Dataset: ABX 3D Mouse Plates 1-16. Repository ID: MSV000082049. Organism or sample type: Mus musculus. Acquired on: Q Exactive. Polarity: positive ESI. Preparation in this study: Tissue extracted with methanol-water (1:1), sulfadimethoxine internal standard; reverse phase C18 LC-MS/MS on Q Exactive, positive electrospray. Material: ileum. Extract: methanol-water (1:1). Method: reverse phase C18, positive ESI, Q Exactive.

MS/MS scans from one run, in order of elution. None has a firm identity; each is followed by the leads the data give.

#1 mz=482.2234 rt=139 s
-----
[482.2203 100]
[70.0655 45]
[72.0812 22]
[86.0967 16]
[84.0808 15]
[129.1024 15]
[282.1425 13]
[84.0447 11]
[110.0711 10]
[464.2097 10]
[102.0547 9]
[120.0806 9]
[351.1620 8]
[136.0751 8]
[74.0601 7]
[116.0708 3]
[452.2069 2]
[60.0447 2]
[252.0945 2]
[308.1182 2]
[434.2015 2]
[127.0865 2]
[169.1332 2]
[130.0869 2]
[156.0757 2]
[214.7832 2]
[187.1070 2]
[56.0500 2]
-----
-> Likely formula C19H33N5O8 ([M+Na]+, ion C19H33N5NaO8+). This ion alone may not settle the call.
Annotated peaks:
- 482.2203 C19H33N5NaO8+ (precursor)
- 434.2015 C18H29N5NaO6+ (CH4O2 lost)
- 308.1182 C7H19N5NaO7+ (C12H14O lost)
- 252.0945 C6H14N5O6+
- 169.1332 C9H17N2O+
- 136.0751 C8H10NO+
- 130.0869 C6H12NO2+
- 129.1024 C6H13N2O+
- 127.0865 C6H11N2O+
- 120.0806 C8H10N+
- 116.0708 C5H10NO2+
- 110.0711 C5H8N3+
- 102.0547 C4H8NO2+
- 86.0967 C5H12N+
- 84.0808 C5H10N+
- 84.0447 C4H6NO+
- 74.0601 C3H8NO+
- 72.0812 C4H10N+
- 70.0655 C4H8N+
- 60.0447 C2H6NO+

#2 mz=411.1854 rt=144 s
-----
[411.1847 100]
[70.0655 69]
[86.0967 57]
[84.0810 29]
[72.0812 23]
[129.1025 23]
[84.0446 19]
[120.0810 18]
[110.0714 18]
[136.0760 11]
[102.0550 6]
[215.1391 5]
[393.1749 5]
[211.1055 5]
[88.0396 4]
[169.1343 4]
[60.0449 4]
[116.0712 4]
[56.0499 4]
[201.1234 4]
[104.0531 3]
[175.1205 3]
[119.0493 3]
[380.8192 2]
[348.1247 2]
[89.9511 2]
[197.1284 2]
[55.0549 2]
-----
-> Low-mass fragments fit 169.1343 C9H17N2O+, 136.0760 C8H10NO+, 129.1025 C6H13N2O+, 120.0810 C8H10N+, 116.0712 C5H10NO2+, 110.0714 C5H8N3+, 102.0550 C4H8NO2+, 88.0396 C3H6NO2+, 86.0967 C5H12N+, 84.0810 C5H10N+, 84.0446 C4H6NO+, 72.0812 C4H10N+, 70.0655 C4H8N+, 60.0449 C2H6NO+, 56.0499 C3H6N+. Possible markers: 136.0760 (tyrosine immonium), 120.0810 (phenylalanine immonium), 110.0714 (histidine immonium).

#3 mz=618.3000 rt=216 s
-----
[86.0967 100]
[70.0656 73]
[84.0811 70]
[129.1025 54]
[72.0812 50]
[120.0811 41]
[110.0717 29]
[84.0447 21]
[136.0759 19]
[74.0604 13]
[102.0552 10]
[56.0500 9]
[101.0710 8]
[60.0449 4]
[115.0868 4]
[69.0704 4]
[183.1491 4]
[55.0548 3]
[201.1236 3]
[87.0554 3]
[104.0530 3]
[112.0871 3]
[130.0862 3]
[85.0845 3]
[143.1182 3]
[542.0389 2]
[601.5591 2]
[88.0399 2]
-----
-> Low-mass fragments fit 136.0759 C8H10NO+, 129.1025 C6H13N2O+, 120.0811 C8H10N+, 110.0717 C5H8N3+, 102.0552 C4H8NO2+, 101.0710 C4H9N2O+, 86.0967 C5H12N+, 84.0811 C5H10N+, 84.0447 C4H6NO+, 74.0604 C3H8NO+, 72.0812 C4H10N+, 70.0656 C4H8N+, 56.0500 C3H6N+. Possible markers: 136.0759 (tyrosine immonium), 120.0811 (phenylalanine immonium), 110.0717 (histidine immonium).

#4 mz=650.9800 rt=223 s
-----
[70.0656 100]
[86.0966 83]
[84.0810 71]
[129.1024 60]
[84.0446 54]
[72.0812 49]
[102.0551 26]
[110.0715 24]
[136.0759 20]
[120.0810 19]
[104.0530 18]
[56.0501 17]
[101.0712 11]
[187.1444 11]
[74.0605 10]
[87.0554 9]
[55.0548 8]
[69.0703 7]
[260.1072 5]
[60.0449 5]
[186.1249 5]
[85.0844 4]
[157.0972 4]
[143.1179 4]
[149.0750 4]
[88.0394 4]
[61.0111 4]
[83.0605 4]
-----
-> Low-mass fragments fit 136.0759 C8H10NO+, 129.1024 C6H13N2O+, 120.0810 C8H10N+, 110.0715 C5H8N3+, 102.0551 C4H8NO2+, 101.0712 C4H9N2O+, 87.0554 C3H7N2O+, 86.0966 C5H12N+, 84.0810 C5H10N+, 84.0446 C4H6NO+, 74.0605 C3H8NO+, 72.0812 C4H10N+, 70.0656 C4H8N+, 69.0703 C5H9+, 56.0501 C3H6N+, 55.0548 C4H7+. Possible markers: 136.0759 (tyrosine immonium), 120.0810 (phenylalanine immonium), 110.0715 (histidine immonium).

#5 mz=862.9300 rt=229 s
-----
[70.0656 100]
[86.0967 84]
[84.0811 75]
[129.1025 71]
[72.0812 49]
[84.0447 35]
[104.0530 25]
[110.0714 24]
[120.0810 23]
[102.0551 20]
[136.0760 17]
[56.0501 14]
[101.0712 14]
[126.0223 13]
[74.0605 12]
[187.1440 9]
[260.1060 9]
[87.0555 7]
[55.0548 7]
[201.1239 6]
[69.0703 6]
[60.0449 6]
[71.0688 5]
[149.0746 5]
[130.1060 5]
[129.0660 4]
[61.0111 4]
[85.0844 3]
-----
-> Low-mass fragments fit 136.0760 C8H10NO+, 129.1025 C6H13N2O+, 120.0810 C8H10N+, 110.0714 C5H8N3+, 102.0551 C4H8NO2+, 101.0712 C4H9N2O+, 87.0555 C3H7N2O+, 86.0967 C5H12N+, 84.0811 C5H10N+, 84.0447 C4H6NO+, 74.0605 C3H8NO+, 72.0812 C4H10N+, 70.0656 C4H8N+, 69.0703 C5H9+, 60.0449 C2H6NO+, 56.0501 C3H6N+, 55.0548 C4H7+. Possible markers: 136.0760 (tyrosine immonium), 120.0810 (phenylalanine immonium), 110.0714 (histidine immonium).

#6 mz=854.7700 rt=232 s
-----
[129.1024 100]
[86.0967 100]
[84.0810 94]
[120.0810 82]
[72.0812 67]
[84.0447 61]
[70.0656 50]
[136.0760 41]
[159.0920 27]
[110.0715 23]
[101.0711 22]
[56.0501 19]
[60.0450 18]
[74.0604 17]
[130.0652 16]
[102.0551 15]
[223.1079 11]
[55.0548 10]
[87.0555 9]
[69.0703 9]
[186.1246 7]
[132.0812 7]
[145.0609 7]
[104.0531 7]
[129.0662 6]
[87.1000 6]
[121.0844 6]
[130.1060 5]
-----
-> Low-mass fragments fit 159.0920 C10H11N2+, 145.0609 C5H9N2O3+, 136.0760 C8H10NO+, 132.0812 C9H10N+, 130.0652 C9H8N+, 129.1024 C6H13N2O+, 129.0662 C5H9N2O2+, 120.0810 C8H10N+, 110.0715 C5H8N3+, 102.0551 C4H8NO2+, 101.0711 C4H9N2O+, 87.0555 C3H7N2O+, 86.0967 C5H12N+, 84.0810 C5H10N+, 84.0447 C4H6NO+, 74.0604 C3H8NO+, 72.0812 C4H10N+, 70.0656 C4H8N+, 69.0703 C5H9+, 60.0450 C2H6NO+, 56.0501 C3H6N+, 55.0548 C4H7+. Possible markers: 159.0920 (tryptophan immonium), 136.0760 (tyrosine immonium), 130.0652 (indole methylene).

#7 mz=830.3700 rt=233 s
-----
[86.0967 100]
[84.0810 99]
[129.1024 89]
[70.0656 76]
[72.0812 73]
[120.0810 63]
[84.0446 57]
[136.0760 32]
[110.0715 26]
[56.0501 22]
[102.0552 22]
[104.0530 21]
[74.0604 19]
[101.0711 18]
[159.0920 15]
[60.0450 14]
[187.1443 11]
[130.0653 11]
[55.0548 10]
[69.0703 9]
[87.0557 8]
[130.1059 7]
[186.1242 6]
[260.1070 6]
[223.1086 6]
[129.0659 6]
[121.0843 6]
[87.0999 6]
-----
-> Low-mass fragments fit 159.0920 C10H11N2+, 136.0760 C8H10NO+, 130.0653 C9H8N+, 129.1024 C6H13N2O+, 129.0659 C5H9N2O2+, 120.0810 C8H10N+, 110.0715 C5H8N3+, 102.0552 C4H8NO2+, 101.0711 C4H9N2O+, 87.0557 C3H7N2O+, 86.0967 C5H12N+, 84.0810 C5H10N+, 84.0446 C4H6NO+, 74.0604 C3H8NO+, 72.0812 C4H10N+, 70.0656 C4H8N+, 69.0703 C5H9+, 60.0450 C2H6NO+, 56.0501 C3H6N+, 55.0548 C4H7+. Possible markers: 136.0760 (tyrosine immonium), 120.0810 (phenylalanine immonium), 110.0715 (histidine immonium).

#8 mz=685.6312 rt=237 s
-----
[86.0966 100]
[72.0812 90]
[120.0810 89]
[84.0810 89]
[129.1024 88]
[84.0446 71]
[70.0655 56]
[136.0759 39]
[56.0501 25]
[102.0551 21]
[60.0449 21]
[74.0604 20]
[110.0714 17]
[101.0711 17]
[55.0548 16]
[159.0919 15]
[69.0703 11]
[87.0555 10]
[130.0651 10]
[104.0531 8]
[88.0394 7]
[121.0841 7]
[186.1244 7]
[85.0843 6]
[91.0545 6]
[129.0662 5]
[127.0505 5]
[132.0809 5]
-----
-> Low-mass fragments fit 159.0919 C10H11N2+, 136.0759 C8H10NO+, 130.0651 C9H8N+, 129.1024 C6H13N2O+, 129.0662 C5H9N2O2+, 127.0505 C5H7N2O2+, 120.0810 C8H10N+, 110.0714 C5H8N3+, 102.0551 C4H8NO2+, 101.0711 C4H9N2O+, 91.0545 C7H7+, 88.0394 C3H6NO2+, 87.0555 C3H7N2O+, 86.0966 C5H12N+, 84.0810 C5H10N+, 84.0446 C4H6NO+, 74.0604 C3H8NO+, 72.0812 C4H10N+, 70.0655 C4H8N+, 69.0703 C5H9+, 60.0449 C2H6NO+, 56.0501 C3H6N+, 55.0548 C4H7+. Possible markers: 159.0919 (tryptophan immonium), 136.0759 (tyrosine immonium), 120.0810 (phenylalanine immonium).

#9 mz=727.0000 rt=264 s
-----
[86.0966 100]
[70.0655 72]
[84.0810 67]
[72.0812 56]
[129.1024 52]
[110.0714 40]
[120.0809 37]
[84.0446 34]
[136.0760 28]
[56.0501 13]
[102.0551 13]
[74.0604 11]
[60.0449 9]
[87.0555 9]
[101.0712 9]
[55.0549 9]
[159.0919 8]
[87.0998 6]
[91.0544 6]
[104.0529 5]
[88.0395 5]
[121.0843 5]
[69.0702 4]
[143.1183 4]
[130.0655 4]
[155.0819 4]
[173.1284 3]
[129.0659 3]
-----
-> Low-mass fragments fit 159.0919 C10H11N2+, 136.0760 C8H10NO+, 129.1024 C6H13N2O+, 120.0809 C8H10N+, 110.0714 C5H8N3+, 102.0551 C4H8NO2+, 101.0712 C4H9N2O+, 91.0544 C7H7+, 87.0555 C3H7N2O+, 86.0966 C5H12N+, 84.0810 C5H10N+, 84.0446 C4H6NO+, 74.0604 C3H8NO+, 72.0812 C4H10N+, 70.0655 C4H8N+, 60.0449 C2H6NO+, 56.0501 C3H6N+, 55.0549 C4H7+. Possible markers: 136.0760 (tyrosine immonium), 120.0809 (phenylalanine immonium), 110.0714 (histidine immonium).

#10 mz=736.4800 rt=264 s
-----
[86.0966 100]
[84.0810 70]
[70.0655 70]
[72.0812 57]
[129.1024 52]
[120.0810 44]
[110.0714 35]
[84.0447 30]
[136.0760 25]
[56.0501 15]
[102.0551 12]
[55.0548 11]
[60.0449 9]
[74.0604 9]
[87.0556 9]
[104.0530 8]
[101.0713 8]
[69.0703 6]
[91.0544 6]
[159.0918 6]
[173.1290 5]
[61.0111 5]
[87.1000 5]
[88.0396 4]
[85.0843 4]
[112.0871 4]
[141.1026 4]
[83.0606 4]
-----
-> Low-mass fragments fit 173.1290 C8H17N2O2+, 159.0918 C10H11N2+, 136.0760 C8H10NO+, 129.1024 C6H13N2O+, 120.0810 C8H10N+, 110.0714 C5H8N3+, 102.0551 C4H8NO2+, 101.0713 C4H9N2O+, 91.0544 C7H7+, 87.0556 C3H7N2O+, 86.0966 C5H12N+, 84.0810 C5H10N+, 84.0447 C4H6NO+, 74.0604 C3H8NO+, 72.0812 C4H10N+, 70.0655 C4H8N+, 69.0703 C5H9+, 60.0449 C2H6NO+, 56.0501 C3H6N+, 55.0548 C4H7+. Possible markers: 136.0760 (tyrosine immonium), 120.0810 (phenylalanine immonium), 110.0714 (histidine immonium).

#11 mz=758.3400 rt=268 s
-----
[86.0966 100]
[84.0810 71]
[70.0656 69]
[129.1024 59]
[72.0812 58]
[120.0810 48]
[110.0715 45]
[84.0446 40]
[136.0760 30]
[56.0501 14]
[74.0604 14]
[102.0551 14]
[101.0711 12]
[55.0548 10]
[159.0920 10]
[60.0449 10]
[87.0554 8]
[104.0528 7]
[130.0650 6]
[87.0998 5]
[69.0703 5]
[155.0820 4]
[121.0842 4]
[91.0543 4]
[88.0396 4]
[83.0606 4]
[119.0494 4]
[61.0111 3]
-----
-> Candidate ion formulas, none certain: C41H52N5O5S2+ 0.09. Low-mass fragments fit 159.0920 C10H11N2+, 136.0760 C8H10NO+, 130.0650 C9H8N+, 129.1024 C6H13N2O+, 120.0810 C8H10N+, 110.0715 C5H8N3+, 102.0551 C4H8NO2+, 101.0711 C4H9N2O+, 87.0554 C3H7N2O+, 86.0966 C5H12N+, 84.0810 C5H10N+, 84.0446 C4H6NO+, 74.0604 C3H8NO+, 72.0812 C4H10N+, 70.0656 C4H8N+, 69.0703 C5H9+, 60.0449 C2H6NO+, 56.0501 C3H6N+, 55.0548 C4H7+. Possible markers: 136.0760 (tyrosine immonium), 120.0810 (phenylalanine immonium), 110.0715 (histidine immonium).

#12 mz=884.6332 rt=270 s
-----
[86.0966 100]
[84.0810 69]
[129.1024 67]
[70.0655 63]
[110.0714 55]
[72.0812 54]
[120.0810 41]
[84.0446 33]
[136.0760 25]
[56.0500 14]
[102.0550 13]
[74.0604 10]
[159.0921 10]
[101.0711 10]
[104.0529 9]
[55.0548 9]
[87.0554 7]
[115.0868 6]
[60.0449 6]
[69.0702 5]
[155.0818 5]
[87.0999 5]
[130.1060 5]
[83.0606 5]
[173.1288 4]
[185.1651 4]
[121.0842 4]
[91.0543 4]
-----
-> Low-mass fragments fit 159.0921 C10H11N2+, 136.0760 C8H10NO+, 129.1024 C6H13N2O+, 120.0810 C8H10N+, 115.0868 C5H11N2O+, 110.0714 C5H8N3+, 102.0550 C4H8NO2+, 101.0711 C4H9N2O+, 87.0554 C3H7N2O+, 86.0966 C5H12N+, 84.0810 C5H10N+, 84.0446 C4H6NO+, 74.0604 C3H8NO+, 72.0812 C4H10N+, 70.0655 C4H8N+, 69.0702 C5H9+, 60.0449 C2H6NO+, 56.0500 C3H6N+, 55.0548 C4H7+. Possible markers: 136.0760 (tyrosine immonium), 120.0810 (phenylalanine immonium), 110.0714 (histidine immonium).

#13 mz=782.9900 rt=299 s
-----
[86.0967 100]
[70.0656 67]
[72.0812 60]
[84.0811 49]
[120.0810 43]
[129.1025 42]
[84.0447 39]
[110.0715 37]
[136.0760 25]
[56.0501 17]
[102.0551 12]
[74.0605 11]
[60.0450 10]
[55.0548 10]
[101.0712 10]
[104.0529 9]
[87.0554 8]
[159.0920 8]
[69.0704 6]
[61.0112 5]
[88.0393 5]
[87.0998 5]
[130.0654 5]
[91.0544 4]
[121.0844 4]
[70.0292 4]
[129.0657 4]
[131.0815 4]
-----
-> Low-mass fragments fit 159.0920 C10H11N2+, 136.0760 C8H10NO+, 130.0654 C9H8N+, 129.1025 C6H13N2O+, 120.0810 C8H10N+, 110.0715 C5H8N3+, 102.0551 C4H8NO2+, 101.0712 C4H9N2O+, 88.0393 C3H6NO2+, 87.0554 C3H7N2O+, 86.0967 C5H12N+, 84.0811 C5H10N+, 84.0447 C4H6NO+, 74.0605 C3H8NO+, 72.0812 C4H10N+, 70.0656 C4H8N+, 69.0704 C5H9+, 60.0450 C2H6NO+, 56.0501 C3H6N+, 55.0548 C4H7+. Possible markers: 136.0760 (tyrosine immonium), 120.0810 (phenylalanine immonium), 110.0715 (histidine immonium).

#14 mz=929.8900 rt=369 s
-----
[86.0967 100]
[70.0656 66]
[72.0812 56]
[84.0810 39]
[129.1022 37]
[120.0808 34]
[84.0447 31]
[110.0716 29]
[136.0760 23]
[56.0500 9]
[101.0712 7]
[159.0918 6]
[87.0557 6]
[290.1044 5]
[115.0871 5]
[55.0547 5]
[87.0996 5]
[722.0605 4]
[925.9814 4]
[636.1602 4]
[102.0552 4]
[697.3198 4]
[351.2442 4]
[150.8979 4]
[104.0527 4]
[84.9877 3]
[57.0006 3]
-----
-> Low-mass fragments fit 159.0918 C10H11N2+, 136.0760 C8H10NO+, 129.1022 C6H13N2O+, 120.0808 C8H10N+, 110.0716 C5H8N3+, 101.0712 C4H9N2O+, 87.0557 C3H7N2O+, 86.0967 C5H12N+, 84.0810 C5H10N+, 84.0447 C4H6NO+, 72.0812 C4H10N+, 70.0656 C4H8N+, 56.0500 C3H6N+. Possible markers: 136.0760 (tyrosine immonium), 120.0808 (phenylalanine immonium), 110.0716 (histidine immonium).
